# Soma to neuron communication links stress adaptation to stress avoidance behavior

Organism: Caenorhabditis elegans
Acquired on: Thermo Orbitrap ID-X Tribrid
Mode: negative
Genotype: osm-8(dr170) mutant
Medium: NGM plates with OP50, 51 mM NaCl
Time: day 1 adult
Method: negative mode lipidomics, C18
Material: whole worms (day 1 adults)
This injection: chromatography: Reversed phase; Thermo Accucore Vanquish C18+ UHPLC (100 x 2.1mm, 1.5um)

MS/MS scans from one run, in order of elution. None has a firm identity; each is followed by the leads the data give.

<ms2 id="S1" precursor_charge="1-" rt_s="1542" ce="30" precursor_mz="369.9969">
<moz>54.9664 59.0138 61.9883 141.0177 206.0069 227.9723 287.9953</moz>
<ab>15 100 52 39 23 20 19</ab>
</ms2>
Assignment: Reads as magnesium adduct ion (MgC16H9NO6Cl-). Estimated probability 0.51. The spectrum may be mixed.

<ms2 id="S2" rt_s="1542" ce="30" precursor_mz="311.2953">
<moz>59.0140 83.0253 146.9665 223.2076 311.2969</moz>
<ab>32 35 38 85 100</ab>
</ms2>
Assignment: Best ion formula, uncertain: C20H39O2-. Estimated probability 0.57. The spectrum may be mixed.
Fragment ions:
m/z 59.0140 C2H3O2-
m/z 223.2076 C15H27O-
m/z 311.2969 C20H39O2- (precursor)

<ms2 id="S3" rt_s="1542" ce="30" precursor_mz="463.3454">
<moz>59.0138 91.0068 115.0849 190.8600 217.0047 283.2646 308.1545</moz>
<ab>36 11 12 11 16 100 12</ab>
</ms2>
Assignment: Formula candidates: C25H51O5S- 0.23; C27H48N2O2P- 0.10. The spectrum may be mixed.
